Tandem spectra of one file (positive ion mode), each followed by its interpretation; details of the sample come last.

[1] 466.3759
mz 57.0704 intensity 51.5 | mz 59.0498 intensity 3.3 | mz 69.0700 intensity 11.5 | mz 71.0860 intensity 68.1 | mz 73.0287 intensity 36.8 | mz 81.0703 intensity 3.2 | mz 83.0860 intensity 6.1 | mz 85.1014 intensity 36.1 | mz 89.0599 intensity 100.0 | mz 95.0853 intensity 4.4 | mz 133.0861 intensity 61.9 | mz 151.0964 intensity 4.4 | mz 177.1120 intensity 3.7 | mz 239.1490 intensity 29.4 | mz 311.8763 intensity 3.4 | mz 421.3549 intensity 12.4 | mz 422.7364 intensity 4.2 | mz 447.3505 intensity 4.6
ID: Losses from the precursor: CH3NO to 421.3549. Fragments with one fitting formula: 133.0861 C6H13O3+, 89.0599 C4H9O2+, 85.1014 C6H13+, 83.0860 C6H11+, 73.0287 C3H5O2+, 71.0860 C5H11+, 69.0700 C5H9+, 57.0704 C4H9+. Commonly read as 133.0861 (polyethylene glycol unit), 89.0599 (polyethylene glycol unit), though other structures fit. Ranked ion formulas (unconfirmed): C24H52NO7+ 0.32. Observed at 471 s.

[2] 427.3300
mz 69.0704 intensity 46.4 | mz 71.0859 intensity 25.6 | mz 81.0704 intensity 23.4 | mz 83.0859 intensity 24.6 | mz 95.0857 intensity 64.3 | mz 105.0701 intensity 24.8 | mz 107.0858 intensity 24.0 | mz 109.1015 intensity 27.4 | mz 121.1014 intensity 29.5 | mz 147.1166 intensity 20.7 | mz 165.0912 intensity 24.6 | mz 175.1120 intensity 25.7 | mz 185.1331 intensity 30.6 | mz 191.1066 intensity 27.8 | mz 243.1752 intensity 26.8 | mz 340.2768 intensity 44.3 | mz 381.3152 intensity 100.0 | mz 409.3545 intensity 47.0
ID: Fragments with one fitting formula: 147.1166 C11H15+, 121.1014 C9H13+, 109.1015 C8H13+, 107.0858 C8H11+, 105.0701 C8H9+, 95.0857 C7H11+, 83.0859 C6H11+, 81.0704 C6H9+, 71.0859 C5H11+, 69.0704 C5H9+. Observed at 471 s.

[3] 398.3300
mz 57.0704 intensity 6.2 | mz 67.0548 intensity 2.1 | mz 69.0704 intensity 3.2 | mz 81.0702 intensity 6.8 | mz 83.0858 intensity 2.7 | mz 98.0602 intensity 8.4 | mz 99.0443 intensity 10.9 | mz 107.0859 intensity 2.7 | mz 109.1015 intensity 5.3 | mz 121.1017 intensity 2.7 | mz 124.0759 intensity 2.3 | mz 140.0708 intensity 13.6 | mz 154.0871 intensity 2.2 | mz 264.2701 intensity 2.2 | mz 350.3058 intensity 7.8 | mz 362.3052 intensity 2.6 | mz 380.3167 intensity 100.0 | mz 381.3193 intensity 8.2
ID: Fragments with one fitting formula: 140.0708 C7H10NO2+, 109.1015 C8H13+, 99.0443 C5H7O2+, 98.0602 C5H8NO+, 81.0702 C6H9+, 57.0704 C4H9+. Observed at 494 s.

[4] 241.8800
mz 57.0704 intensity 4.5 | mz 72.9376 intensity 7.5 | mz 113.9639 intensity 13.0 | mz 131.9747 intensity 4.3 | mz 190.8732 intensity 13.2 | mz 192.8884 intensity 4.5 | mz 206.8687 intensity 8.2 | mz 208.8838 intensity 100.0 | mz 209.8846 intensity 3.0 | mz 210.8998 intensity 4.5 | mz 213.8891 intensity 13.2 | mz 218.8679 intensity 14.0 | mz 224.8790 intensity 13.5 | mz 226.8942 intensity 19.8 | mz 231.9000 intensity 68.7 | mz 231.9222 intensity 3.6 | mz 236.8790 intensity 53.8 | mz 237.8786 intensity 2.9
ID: Likely inorganic or metal-containing ion. (p = 0.80). Observed at 554 s.

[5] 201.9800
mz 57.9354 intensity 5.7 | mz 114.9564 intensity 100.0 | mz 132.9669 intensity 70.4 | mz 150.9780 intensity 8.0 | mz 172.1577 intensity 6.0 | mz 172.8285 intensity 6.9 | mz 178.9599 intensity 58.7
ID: Likely inorganic or metal-containing ion. (p = 0.80). Observed at 587 s.

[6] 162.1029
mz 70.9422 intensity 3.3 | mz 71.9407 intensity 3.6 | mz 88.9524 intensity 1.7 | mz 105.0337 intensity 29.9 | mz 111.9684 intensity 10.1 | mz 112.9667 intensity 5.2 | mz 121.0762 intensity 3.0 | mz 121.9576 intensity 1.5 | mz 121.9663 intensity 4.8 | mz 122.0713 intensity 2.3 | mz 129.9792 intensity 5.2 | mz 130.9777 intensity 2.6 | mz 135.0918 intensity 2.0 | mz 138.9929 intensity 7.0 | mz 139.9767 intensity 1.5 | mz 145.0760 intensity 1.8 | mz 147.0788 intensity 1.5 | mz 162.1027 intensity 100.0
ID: Tentative composition C9H12N3+. Observed at 708 s.

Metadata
Sample origin: Homo sapiens
Instrument: Q Exactive
Sample: material: feces; method: C18 RP-UHPLC Q Exactive positive; extract: 50% ethanol; swab type: S2
Project: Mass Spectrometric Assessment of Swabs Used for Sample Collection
Keywords: Swab, metabolomics, GNPS, feces
